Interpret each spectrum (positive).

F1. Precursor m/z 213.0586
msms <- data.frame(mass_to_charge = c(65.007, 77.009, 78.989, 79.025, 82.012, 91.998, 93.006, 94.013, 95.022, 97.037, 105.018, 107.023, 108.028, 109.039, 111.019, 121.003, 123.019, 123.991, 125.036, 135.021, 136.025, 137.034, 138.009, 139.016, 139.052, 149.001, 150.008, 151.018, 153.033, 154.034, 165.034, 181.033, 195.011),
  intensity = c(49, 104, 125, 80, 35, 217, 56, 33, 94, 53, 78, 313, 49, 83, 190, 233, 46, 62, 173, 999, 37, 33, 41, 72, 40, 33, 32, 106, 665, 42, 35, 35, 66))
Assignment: By mass alone: 105.018 C3H5O4+. No formula scored well. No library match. RT = 124 s

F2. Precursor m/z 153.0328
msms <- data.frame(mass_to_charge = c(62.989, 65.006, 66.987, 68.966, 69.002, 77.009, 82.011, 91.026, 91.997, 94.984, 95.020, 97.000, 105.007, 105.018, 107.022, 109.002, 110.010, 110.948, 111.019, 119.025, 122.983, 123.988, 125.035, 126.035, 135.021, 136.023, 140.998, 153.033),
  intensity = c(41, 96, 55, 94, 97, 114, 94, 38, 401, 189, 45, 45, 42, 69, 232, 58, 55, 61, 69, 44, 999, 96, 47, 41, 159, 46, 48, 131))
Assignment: Neutral losses: H2O to 135.021. No formula scored well. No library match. RT = 130 s

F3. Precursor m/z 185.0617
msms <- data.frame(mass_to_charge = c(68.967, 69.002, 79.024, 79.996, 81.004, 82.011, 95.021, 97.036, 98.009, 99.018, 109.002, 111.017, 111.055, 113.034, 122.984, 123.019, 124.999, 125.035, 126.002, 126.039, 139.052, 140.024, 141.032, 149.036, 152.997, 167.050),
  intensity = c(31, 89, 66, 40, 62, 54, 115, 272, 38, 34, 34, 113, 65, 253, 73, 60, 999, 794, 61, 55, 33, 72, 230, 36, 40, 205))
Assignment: Neutral losses: H2O to 167.050. By mass alone: 111.055 C5H7N2O+. No formula scored well. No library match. RT = 131 s

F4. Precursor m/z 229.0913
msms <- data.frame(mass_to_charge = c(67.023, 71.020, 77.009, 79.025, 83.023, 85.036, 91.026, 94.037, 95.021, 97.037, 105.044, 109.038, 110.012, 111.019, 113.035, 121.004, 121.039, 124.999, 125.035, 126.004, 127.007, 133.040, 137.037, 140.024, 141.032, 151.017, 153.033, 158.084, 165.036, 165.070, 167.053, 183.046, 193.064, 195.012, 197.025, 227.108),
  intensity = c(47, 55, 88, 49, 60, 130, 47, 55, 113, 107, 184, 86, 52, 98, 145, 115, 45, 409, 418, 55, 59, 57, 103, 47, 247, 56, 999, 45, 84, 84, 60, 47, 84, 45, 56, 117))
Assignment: By mass alone: 113.035 C4H5N2O2+. No formula scored well. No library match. RT = 140 s

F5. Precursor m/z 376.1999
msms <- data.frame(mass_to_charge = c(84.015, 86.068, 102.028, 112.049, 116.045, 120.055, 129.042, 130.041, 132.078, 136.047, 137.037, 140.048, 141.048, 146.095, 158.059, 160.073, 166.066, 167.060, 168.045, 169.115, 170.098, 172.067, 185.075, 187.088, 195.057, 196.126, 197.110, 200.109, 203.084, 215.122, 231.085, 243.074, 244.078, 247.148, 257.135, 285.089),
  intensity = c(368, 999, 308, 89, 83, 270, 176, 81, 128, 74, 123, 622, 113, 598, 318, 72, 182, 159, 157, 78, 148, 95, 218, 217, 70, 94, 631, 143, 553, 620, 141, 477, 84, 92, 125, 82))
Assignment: By mass alone: 166.066 C12H8N+, 120.055 C6H6N3+. No formula scored well. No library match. RT = 160 s

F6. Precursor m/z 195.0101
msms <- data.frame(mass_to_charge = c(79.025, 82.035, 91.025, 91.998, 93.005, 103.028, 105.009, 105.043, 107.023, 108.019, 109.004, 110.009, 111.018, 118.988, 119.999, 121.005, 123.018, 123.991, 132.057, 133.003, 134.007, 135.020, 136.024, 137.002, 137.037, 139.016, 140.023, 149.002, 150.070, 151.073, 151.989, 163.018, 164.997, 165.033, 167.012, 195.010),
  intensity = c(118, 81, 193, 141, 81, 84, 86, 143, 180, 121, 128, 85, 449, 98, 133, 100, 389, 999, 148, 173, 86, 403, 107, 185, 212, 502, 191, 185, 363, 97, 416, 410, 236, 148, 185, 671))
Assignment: By mass alone: 123.018 C5H3N2O2+, 108.019 C4H2N3O+. No formula scored well. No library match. RT = 178 s

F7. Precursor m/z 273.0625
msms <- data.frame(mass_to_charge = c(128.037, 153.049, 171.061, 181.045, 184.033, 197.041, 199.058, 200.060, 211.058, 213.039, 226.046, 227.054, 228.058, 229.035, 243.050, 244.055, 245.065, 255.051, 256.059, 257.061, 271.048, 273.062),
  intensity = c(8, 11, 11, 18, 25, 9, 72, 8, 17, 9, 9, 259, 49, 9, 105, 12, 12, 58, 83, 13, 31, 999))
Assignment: Neutral losses: H2O to 255.051, CH2O to 243.050. Ranked ion formulas (unconfirmed): C11H13O8+ 0.67. Top candidate: [M+H]+ of C11H12O8. Under C11H13O8+: fragment formulas: 255.051 C11H11O7+, 245.065 C10H13O7+, 243.050 C10H11O7+, 227.054 C10H11O6+. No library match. RT = 185 s

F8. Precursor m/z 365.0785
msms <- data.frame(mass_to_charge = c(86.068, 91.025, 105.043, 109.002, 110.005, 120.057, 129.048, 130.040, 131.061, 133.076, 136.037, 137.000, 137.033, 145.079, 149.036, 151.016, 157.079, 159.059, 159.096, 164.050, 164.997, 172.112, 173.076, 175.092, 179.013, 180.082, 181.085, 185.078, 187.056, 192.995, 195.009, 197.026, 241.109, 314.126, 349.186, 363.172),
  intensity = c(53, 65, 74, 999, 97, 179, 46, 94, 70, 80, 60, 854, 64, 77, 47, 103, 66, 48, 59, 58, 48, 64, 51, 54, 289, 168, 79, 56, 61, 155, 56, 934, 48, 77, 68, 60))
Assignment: By mass alone: 172.112 C12H14N+, 133.076 C8H9N2+. No formula scored well. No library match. RT = 191 s

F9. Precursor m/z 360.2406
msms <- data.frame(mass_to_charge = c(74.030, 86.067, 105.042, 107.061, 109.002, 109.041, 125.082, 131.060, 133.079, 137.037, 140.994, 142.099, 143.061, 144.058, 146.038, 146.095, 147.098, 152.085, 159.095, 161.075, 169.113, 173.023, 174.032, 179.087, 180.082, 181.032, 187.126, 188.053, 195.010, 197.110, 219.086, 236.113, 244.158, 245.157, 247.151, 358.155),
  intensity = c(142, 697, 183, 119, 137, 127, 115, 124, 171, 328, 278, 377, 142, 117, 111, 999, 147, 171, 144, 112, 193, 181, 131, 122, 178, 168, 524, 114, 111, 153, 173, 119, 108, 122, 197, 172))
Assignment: By mass alone: 131.060 C8H7N2+, 125.082 C5H9N4+, 107.061 C6H7N2+. No formula scored well. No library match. RT = 191 s

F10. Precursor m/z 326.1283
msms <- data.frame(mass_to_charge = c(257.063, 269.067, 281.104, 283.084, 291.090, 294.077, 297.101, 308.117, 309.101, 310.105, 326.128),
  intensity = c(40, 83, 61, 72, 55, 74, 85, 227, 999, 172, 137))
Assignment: Neutral losses: NH3 to 309.101, H2O to 308.117. Ranked ion formulas (unconfirmed): C12H24NO7S+ 0.47. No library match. RT = 197 s

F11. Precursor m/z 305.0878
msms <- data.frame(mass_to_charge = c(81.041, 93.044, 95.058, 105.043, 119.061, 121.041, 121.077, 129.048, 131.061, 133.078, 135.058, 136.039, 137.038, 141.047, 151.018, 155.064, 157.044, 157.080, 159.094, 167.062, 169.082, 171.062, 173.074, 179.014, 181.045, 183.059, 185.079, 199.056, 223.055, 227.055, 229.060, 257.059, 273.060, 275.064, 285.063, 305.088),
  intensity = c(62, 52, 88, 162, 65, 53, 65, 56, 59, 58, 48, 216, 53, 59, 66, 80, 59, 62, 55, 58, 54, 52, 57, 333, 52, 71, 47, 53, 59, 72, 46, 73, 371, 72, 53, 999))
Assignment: Neutral losses: CH4O to 273.060. By mass alone: 119.061 C7H7N2+, 93.044 C5H5N2+. No formula scored well. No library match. RT = 197 s

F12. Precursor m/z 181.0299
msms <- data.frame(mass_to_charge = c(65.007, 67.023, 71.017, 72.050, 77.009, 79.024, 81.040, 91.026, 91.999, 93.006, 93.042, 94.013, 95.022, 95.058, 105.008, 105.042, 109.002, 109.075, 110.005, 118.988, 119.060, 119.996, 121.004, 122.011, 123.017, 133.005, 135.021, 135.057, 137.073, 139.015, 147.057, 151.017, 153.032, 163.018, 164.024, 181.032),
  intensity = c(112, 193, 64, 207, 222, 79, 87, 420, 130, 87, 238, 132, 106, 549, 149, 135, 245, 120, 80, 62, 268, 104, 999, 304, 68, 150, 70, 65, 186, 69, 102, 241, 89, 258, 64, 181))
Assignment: Neutral losses: H2O to 163.018. By mass alone: 119.060 C7H7N2+. No formula scored well. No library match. RT = 198 s

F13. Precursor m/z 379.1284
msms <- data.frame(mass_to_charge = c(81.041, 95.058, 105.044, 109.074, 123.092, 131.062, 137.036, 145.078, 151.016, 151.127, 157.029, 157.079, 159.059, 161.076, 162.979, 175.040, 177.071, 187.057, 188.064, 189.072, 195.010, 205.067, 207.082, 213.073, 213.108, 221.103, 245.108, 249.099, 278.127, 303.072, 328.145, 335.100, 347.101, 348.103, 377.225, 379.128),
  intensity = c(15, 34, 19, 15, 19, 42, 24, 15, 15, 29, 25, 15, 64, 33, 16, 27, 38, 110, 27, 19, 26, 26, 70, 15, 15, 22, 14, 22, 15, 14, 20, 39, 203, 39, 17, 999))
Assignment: Neutral losses: CH4O to 347.101. By mass alone: 123.092 C7H11N2+. No formula scored well. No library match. RT = 200 s

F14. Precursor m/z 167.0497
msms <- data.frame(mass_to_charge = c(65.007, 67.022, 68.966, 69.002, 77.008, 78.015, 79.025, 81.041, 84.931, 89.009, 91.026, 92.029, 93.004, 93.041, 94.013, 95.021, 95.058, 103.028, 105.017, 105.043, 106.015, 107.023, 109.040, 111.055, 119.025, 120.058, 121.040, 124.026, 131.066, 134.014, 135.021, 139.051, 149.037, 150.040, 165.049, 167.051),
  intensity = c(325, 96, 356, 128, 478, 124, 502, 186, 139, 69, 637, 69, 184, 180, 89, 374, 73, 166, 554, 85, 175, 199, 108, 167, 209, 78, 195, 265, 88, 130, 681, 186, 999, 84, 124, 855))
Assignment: No formula scored well. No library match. RT = 206 s

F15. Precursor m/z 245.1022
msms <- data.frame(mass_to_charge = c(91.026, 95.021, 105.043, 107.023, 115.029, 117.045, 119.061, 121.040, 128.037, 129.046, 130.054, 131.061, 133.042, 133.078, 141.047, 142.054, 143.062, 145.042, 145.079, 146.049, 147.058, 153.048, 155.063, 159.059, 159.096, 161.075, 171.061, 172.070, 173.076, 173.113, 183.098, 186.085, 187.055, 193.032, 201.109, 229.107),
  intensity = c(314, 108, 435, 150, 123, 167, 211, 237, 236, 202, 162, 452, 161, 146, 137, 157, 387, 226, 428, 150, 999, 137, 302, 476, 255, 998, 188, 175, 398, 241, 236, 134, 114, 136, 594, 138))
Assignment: By mass alone: 119.061 C7H7N2+, 117.045 C7H5N2+. No formula scored well. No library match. RT = 209 s

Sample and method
Source: Pycnoporellus fulgens
MS platform: impact HD
Extract: methanol
Setting: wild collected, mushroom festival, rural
Material: mushroom fruiting body tissue
Dataset: Mount Pisgah Mushrooms 2019 Samples
Accession: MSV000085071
